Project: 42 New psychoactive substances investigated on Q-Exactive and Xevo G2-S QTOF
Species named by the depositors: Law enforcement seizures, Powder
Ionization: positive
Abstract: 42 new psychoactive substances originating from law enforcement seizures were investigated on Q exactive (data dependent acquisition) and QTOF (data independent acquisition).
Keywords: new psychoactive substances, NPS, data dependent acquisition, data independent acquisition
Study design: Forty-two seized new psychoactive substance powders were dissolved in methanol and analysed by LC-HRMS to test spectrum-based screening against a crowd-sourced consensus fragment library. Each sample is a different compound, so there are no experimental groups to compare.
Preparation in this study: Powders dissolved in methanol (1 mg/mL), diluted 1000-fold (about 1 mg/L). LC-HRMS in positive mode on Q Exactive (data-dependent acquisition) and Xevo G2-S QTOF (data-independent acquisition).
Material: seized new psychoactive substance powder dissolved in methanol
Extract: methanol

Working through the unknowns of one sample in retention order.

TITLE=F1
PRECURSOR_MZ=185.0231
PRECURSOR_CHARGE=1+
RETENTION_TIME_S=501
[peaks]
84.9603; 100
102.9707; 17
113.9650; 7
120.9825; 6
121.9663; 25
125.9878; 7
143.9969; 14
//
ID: Probably not a sample metabolite as such: calcium adduct ion, CaC6H8N3Na+.

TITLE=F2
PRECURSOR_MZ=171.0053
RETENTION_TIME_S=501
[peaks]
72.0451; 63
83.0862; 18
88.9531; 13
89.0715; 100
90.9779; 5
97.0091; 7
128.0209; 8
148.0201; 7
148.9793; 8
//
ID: Unknown.

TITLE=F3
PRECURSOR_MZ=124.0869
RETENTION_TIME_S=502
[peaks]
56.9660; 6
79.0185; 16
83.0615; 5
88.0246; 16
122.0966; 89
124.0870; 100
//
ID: Ion formula probably C6H10N3+.

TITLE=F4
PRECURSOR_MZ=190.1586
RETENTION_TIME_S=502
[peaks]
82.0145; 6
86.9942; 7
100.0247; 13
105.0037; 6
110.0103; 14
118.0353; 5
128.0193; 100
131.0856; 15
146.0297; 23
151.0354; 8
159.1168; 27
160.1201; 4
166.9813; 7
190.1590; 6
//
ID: Composition C13H20N+; not identified further. Some main peaks are unassigned, so the spectrum may be mixed.

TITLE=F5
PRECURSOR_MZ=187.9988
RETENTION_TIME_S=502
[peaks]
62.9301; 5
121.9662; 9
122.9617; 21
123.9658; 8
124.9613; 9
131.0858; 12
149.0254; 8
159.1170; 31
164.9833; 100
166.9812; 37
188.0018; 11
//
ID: Reads as inorganic or metal-containing ion.

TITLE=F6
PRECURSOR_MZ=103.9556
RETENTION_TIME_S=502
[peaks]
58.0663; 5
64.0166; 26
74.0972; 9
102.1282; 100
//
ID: No confident match or formula.

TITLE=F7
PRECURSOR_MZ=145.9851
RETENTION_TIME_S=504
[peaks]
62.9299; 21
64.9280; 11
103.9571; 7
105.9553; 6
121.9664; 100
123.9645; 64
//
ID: Reads as inorganic or metal-containing ion.

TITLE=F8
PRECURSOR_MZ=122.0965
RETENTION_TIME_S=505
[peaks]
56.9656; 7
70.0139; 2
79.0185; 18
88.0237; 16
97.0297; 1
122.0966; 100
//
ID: Composition C8H12N+; not identified further. This scan alone may not settle the call.

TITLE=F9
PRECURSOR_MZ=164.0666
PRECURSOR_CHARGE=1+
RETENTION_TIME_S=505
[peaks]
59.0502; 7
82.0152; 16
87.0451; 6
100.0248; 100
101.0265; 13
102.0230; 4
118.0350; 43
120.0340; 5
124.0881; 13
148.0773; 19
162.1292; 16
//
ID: Probably not a sample metabolite as such: magnesium adduct ion, MgC6H10N3O+.

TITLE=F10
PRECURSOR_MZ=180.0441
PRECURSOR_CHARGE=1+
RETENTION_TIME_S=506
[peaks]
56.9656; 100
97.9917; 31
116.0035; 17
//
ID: Probably not a sample metabolite as such: calcium adduct ion, CaC6H10N3O+.

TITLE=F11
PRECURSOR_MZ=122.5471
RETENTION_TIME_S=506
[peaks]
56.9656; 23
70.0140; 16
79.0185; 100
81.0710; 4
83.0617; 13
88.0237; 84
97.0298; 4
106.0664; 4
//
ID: Not annotated.

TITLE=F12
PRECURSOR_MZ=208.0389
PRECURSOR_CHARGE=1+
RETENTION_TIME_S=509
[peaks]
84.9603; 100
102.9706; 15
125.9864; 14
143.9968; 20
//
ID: Probably not a sample metabolite as such: calcium adduct ion, CaC7H10N3O2+.

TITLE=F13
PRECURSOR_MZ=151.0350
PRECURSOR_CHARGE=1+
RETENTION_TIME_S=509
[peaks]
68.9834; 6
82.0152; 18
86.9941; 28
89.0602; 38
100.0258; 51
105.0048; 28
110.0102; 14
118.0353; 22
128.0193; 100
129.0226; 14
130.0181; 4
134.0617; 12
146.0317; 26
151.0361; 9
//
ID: Probably not a sample metabolite as such: magnesium adduct ion, MgC5H7N2O2+.

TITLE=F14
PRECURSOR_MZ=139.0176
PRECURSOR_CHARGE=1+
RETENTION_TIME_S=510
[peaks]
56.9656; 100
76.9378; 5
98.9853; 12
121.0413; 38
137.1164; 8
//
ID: Probably not a sample metabolite as such: calcium adduct ion, CaC4H7N2O+. This scan alone may not settle the call.

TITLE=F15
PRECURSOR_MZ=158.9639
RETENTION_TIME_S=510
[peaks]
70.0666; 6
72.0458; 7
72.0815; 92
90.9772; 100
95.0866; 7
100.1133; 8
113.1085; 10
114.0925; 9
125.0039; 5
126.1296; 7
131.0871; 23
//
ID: Unknown.

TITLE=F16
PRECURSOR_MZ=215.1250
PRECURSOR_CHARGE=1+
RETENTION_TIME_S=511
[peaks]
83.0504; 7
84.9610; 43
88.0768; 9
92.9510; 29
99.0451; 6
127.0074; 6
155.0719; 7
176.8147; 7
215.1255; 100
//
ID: No annotation.

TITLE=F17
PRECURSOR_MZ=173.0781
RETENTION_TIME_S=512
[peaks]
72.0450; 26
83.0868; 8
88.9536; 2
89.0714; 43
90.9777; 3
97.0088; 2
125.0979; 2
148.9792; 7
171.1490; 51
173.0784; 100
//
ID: Composition C6H14NaO4+; not identified further. Another ion of the same compound would help confirm this. Some main peaks are unassigned, so the spectrum may be mixed.

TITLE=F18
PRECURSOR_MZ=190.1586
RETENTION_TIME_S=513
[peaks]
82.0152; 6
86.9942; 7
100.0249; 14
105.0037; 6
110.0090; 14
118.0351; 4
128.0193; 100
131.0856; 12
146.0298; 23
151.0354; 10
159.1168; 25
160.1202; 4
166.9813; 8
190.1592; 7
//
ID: Composition C13H20N+; not identified further. Some main peaks are unassigned, so the spectrum may be mixed.

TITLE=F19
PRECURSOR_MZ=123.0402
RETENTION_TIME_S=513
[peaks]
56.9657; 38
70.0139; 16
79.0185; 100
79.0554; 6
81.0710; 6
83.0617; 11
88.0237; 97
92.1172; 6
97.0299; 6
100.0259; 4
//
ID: Not annotated.

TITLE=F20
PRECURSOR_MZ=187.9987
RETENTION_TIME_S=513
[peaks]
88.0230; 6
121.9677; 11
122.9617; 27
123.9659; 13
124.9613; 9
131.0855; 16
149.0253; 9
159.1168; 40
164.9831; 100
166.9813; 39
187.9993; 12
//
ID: Reads as inorganic or metal-containing ion.

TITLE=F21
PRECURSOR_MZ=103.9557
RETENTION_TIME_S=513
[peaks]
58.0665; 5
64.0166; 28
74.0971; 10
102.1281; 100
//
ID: No annotation.

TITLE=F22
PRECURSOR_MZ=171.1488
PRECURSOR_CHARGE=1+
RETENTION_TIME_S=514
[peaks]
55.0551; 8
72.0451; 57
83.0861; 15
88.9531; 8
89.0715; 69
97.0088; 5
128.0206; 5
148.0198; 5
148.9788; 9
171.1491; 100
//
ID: C9H19N2O+; most likely C9H18N2O as [M+H]+. No structure assigned.
Fragment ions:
  171.1491 C9H19N2O+ (precursor)
  89.0715 C3H9N2O+
  83.0861 C6H11+
  72.0451 C3H6NO+
  55.0551 C4H7+
Chance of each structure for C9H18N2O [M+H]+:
  3-Cyclohexyl-1,1-dimethylurea, CN(C)C(=O)NC1CCCCC1 (27%)
  other (73%)

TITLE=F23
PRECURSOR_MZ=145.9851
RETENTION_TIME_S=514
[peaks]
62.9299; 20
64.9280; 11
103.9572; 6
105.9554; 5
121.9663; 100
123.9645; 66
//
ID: Reads as inorganic or metal-containing ion.

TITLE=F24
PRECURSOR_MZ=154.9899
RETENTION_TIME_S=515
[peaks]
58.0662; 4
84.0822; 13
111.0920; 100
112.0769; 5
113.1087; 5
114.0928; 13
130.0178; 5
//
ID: Unknown.

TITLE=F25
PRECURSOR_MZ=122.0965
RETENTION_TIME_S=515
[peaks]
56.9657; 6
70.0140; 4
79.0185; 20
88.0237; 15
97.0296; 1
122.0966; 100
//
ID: Ion formula probably C8H12N+. This scan alone may not settle the call.

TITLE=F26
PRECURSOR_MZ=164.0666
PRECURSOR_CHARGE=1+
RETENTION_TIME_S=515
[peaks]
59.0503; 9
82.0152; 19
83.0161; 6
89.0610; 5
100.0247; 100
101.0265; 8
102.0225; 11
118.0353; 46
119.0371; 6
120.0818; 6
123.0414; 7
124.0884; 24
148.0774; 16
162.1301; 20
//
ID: Probably not a sample metabolite as such: magnesium adduct ion, MgC6H10N3O+. This scan alone may not settle the call.

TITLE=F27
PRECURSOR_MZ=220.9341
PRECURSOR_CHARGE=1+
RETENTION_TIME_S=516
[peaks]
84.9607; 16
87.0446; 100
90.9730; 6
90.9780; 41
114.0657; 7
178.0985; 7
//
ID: No confident match or formula.

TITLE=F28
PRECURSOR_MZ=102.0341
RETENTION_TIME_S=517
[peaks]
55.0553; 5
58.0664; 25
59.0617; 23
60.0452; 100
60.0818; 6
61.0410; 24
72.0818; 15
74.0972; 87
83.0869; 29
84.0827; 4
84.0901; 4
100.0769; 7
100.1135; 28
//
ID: No confident match or formula.

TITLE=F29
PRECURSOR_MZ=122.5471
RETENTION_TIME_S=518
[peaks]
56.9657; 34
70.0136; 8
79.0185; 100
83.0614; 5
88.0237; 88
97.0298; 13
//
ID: Unassigned.
